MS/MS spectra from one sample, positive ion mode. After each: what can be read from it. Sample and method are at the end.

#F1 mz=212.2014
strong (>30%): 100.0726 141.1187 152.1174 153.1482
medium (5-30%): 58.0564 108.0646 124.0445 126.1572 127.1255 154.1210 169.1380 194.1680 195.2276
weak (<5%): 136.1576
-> Ion formula probably C13H26NO+. This scan alone may not settle the call. RT 2034 s.

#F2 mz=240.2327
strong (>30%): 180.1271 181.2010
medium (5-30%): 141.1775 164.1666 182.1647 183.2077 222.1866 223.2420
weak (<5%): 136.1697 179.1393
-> Ion formula probably C15H30NO+. This scan alone may not settle the call. RT 2006 s.

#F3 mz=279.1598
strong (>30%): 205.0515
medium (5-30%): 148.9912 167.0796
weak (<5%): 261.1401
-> Ion formula C16H23O4+; adduct and structure open. This scan alone may not settle the call. Much of the strong signal is not assigned to this ion. RT 2008 s.

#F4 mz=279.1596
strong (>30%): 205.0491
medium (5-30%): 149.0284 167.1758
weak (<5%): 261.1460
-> Ion formula C16H23O4+; adduct and structure open. This scan alone may not settle the call. Much of the strong signal is not assigned to this ion. RT 2031 s.

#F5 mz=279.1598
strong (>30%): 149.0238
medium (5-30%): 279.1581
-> Likely formula C16H22O4 ([M+H]+, ion C16H23O4+). Likely class: Benzene and substituted derivatives. RT 2008 s.
Ranked candidates for C16H22O4 [M+H]+: Diisobutyl phthalate, CC(C)COC(=O)c1ccccc1C(=O)OCC(C)C (30%); Octyl hydrogen phthalate, CCCCCCCCOC(=O)c1ccccc1C(=O)O (5%); Dibutyl phthalate, CCCCOC(=O)c1ccccc1C(=O)OCCCC (5%); something else (60%)
Fragment ions: m/z 149.0238 C8H5O3+; m/z 279.1581 C16H23O4+ (precursor)

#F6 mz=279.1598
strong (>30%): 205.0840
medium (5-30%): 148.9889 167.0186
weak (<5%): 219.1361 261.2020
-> Ion formula C16H23O4+; adduct and structure open. This scan alone may not settle the call. RT 2042 s.

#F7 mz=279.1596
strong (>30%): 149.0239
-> Likely formula C16H22O4 ([M+H]+, ion C16H23O4+). RT 2031 s.
Ranked candidates for C16H22O4 [M+H]+: Octyl hydrogen phthalate, CCCCCCCCOC(=O)c1ccccc1C(=O)O (28%); Diisobutyl phthalate, CC(C)COC(=O)c1ccccc1C(=O)OCC(C)C (6%); Dibutyl phthalate, CCCCOC(=O)c1ccccc1C(=O)OCCCC (5%); something else (61%)
Fragment ions: m/z 149.0239 C8H5O3+

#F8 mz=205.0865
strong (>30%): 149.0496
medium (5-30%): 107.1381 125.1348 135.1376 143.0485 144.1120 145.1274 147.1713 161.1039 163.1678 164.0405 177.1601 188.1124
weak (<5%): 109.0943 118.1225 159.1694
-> Ion formula probably C12H13O3+. This scan alone may not settle the call. RT 2002 s.

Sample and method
Mass spectrometer: LTQ Velos ETD
Sample: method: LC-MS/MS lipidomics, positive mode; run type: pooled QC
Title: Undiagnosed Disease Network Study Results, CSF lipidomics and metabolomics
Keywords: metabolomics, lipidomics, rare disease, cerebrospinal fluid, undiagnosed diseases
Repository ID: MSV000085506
